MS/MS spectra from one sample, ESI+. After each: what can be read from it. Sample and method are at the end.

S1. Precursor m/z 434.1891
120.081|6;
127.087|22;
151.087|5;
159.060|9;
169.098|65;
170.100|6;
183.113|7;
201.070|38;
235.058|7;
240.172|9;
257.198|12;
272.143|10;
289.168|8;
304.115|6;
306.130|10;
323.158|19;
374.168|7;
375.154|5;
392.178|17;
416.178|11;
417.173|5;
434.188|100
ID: Ion C17H32N5O4S2+, likely [M+H]+ of C17H31N5O4S2; structure open. Likely class: Carboxylic acids and derivatives. Retention time: 40 s.
Annotated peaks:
  434.188 C17H32N5O4S2+ precursor
  416.178 C17H30N5O3S2+ (H2O lost)
  392.178 C15H30N5O3S2+ (C2H2O lost)
  375.154 C15H27N4O3S2+ (C2H5NO lost)
  374.168 C15H28N5O2S2+ (C2H4O2 lost)
  240.172 C12H22N3O2+ (C5H10N2O2S2 lost)
  183.113 C9H15N2O2+
  169.098 C8H13N2O2+
  159.060 C6H11N2OS+
  151.087 C8H11N2O+
  127.087 C6H11N2O+
  120.081 C8H10N+

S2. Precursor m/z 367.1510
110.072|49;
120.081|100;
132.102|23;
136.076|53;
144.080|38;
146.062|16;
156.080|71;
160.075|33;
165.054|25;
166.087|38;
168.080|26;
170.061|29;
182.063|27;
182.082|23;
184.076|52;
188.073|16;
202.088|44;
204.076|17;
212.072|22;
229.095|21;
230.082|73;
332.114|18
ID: Possibly a dimer of the ion at 184.076. Losses from the precursor: H2O + NH3 to 332.114. Formula candidates: C17H23N2O7+ 0.20. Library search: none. Retention time: 41 s.

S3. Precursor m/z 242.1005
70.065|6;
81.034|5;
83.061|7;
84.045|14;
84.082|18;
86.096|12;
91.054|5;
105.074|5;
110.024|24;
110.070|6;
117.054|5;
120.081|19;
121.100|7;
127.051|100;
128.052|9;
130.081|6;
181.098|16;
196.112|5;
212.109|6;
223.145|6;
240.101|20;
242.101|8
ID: Likely pantothenic acid, CC(C)(CO)C(O)C(=O)NCCC(=O)O (C9H17NO5, [M+Na]+). This ion alone may not settle the call. Retention time: 49 s.
Annotated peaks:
  242.101 C9H17NNaO5+ precursor
  120.081 C8H10N+ (CH7NaO5 lost)
  117.054 C5H9O3+ (C4H8NNaO2 lost)
  86.096 C5H12N+ (C4H5NaO5 lost)
  84.082 C5H10N+ (C4H7NaO5 lost)
  84.045 C4H6NO+ (C5H11NaO4 lost)
  81.034 C5H5O+ (C4H12NNaO4 lost)
  70.065 C4H8N+ (C5H9NaO5 lost)

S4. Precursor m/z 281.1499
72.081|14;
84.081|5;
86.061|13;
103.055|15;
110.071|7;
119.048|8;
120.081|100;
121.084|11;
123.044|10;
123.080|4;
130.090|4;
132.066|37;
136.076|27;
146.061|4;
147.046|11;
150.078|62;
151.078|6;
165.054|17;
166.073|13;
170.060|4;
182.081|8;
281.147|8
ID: Ion C14H21N2O4+, likely [M+H]+ of C14H20N2O4; structure open. Likely class: Carboxylic acids and derivatives. Retention time: 51 s.
Annotated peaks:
  182.081 C9H12NO3+ (C5H9NO lost)
  165.054 C9H9O3+ (C5H12N2O lost)
  150.078 C5H12NO4+ (C9H9N lost)
  147.046 C9H7O2+ (C5H14N2O2 lost)
  136.076 C8H10NO+ (C6H11NO3 lost)
  132.066 C5H10NO3+ (C9H11NO lost)
  123.080 C8H11O+ (C6H10N2O3 lost)
  123.044 C7H7O2+ (C7H14N2O2 lost)
  120.081 C8H10N+ (C6H11NO4 lost)
  119.048 C8H7O+ (C6H14N2O3 lost)
  103.055 C8H7+ (C6H14N2O4 lost)
  86.061 C4H8NO+ (C10H13NO3 lost)
  84.081 C5H10N+ (C9H11NO4 lost)
  72.081 C4H10N+

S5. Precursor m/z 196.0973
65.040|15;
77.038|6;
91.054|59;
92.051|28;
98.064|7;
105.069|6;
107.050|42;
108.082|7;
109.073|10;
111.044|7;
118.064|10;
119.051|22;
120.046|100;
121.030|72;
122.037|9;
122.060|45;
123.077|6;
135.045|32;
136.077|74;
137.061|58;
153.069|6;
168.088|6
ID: Likely Tyrosine methyl ester, COC(=O)C(N)Cc1ccc(O)cc1 (C10H13NO3, [M+H]+). This scan alone may not settle the call. Retention time: 58 s.
Annotated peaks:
  137.061 C8H9O2+ (C2H5NO lost)
  136.077 C8H10NO+ tyrosine immonium
  135.045 C8H7O2+ (C2H7NO lost)
  122.060 C7H8NO+ (C3H6O2 lost)
  121.030 C7H5O2+ (C3H9NO lost)
  120.046 C7H6NO+ (C3H8O2 lost)
  119.051 C8H7O+ (C2H7NO2 lost)
  111.044 C6H7O2+ (C4H7NO lost)
  108.082 C7H10N+ (C3H4O3 lost)
  107.050 C7H7O+ hydroxybenzyl
  105.069 C8H9+ (C2H5NO3 lost)
  92.051 C6H6N+ (C4H8O3 lost)
  91.054 C7H7+ benzyl/tropylium
  77.038 C6H5+ phenyl
  65.040 C5H5+ (C5H9NO3 lost)
Structure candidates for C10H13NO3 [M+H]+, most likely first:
  Tyrosine methyl ester, COC(=O)C(N)Cc1ccc(O)cc1: 0.76
  none of these: 0.24

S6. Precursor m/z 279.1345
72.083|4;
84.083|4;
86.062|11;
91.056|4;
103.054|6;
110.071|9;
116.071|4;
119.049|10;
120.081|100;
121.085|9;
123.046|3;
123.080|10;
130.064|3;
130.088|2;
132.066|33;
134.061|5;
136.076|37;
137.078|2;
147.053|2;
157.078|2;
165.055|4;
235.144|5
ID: Tentatively tyrosyl-proline, NC(Cc1ccc(O)cc1)C(=O)N1CCCC1C(=O)O or a related isomer (C14H18N2O4, [M+H]+). Likely class: Carboxylic acids and derivatives. Retention time: 62 s.
Annotated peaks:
  235.144 C13H19N2O2+ (CO2 lost)
  165.055 C9H9O3+ (C5H10N2O lost)
  136.076 C8H10NO+ (C6H9NO3 lost)
  134.061 C8H8NO+ (C6H11NO3 lost)
  132.066 C5H10NO3+ (C9H9NO lost)
  123.080 C8H11O+ (C6H8N2O3 lost)
  120.081 C8H10N+ (C6H9NO4 lost)
  119.049 C8H7O+ (C6H12N2O3 lost)
  103.054 C8H7+ (C6H12N2O4 lost)
  91.056 C7H7+ (C7H12N2O4 lost)
  84.083 C5H10N+ (C9H9NO4 lost)
  72.083 C4H10N+
Structure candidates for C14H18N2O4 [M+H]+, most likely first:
  tyrosyl-proline, NC(Cc1ccc(O)cc1)C(=O)N1CCCC1C(=O)O: 0.63
  NC(Cc1ccccc1)C(=O)N1CC(O)CC1C(=O)O: 0.04
  none of these: 0.33

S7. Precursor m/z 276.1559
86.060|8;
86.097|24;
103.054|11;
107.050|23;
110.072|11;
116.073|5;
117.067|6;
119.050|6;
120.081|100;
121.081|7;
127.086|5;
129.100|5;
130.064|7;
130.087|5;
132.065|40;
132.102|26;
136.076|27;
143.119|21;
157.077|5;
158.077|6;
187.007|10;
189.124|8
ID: Ion C11H22N3O5+, likely [M+H]+ of C11H21N3O5; structure open. Likely class: Carboxylic acids and derivatives. This scan alone may not settle the call. Retention time: 63 s.
Annotated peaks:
  189.124 C8H17N2O3+ (C3H5NO2 lost)
  157.077 C10H9N2+ (CH13NO5 lost)
  143.119 C7H15N2O+ (C4H7NO4 lost)
  136.076 C8H10NO+ (C3H12N2O4 lost)
  132.102 C6H14NO2+ (C5H8N2O3 lost)
  132.065 C5H10NO3+ (C6H12N2O2 lost)
  130.087 C6H12NO2+ (C5H10N2O3 lost)
  127.086 C6H11N2O+ (C5H11NO4 lost)
  120.081 C8H10N+ (C3H12N2O5 lost)
  119.050 C8H7O+ (C3H15N3O4 lost)
  117.067 C4H9N2O2+ (C7H13NO3 lost)
  116.073 C5H10NO2+ (C6H12N2O3 lost)
  110.072 C5H8N3+ (C6H14O5 lost)
  107.050 C7H7O+ (C4H15N3O4 lost)
  103.054 C8H7+ (C3H15N3O5 lost)
  86.097 C5H12N+ (C6H10N2O5 lost)
  86.060 C4H8NO+ (C7H14N2O4 lost)
Structure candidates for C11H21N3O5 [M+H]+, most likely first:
  Ser-Gly-Ile, CCC(C)C(NC(=O)CNC(=O)C(N)CO)C(=O)O: 0.09
  Ser-Gly-Leu, CC(C)CC(NC(=O)CNC(=O)C(N)CO)C(=O)O: 0.06
  none of these: 0.85

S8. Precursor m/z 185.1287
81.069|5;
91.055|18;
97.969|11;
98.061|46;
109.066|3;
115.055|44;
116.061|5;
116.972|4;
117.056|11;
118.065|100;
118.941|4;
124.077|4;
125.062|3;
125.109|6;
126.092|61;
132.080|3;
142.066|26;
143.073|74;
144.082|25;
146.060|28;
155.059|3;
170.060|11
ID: Tentative composition C9H17N2O2+. Retention time: 75 s.

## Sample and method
Source: Mus musculus
Instrument: maXis
Study design: Fecal metabolomics of mice to study how APE1 protects the digestive tract from DNA damage initiated by bacterial infection. Mouse groups (wild type, heterozygous, and other genotypes) were sampled at several weeks.
Preparation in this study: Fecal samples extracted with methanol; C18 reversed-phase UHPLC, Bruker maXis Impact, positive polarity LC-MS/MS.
Run details: extract: methanol; method: C18 RP-UHPLC, positive mode, maXis Impact; material: feces
Title: SEED Mouse Fecal
